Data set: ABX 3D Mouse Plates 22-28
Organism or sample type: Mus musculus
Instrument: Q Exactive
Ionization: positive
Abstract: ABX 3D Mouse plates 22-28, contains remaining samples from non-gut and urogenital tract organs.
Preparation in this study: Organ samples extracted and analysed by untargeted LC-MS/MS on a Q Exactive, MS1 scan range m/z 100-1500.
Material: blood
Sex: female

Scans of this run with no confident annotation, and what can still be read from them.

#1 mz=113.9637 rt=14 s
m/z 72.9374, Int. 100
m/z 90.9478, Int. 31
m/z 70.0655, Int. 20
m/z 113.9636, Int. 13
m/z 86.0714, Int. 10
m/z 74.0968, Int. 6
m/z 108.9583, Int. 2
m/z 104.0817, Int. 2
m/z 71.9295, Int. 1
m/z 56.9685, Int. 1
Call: Probably not a sample metabolite as such: iron adduct ion, FeC2H4NO+. Estimated probability 0.97.

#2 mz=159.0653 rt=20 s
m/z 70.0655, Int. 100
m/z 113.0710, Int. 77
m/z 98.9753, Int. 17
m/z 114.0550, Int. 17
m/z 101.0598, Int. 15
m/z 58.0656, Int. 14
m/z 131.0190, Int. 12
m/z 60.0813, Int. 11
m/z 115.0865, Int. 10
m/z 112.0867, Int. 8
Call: By mass alone: 114.0550 C5H8NO2+, 113.0710 C5H9N2O+, 101.0598 C5H9O2+.

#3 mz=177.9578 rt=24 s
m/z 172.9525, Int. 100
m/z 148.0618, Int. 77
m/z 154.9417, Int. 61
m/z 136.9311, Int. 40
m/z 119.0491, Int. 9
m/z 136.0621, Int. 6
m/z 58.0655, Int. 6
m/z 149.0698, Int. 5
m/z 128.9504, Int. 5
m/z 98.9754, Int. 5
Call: Reads as inorganic or metal-containing ion. Estimated probability 0.80.
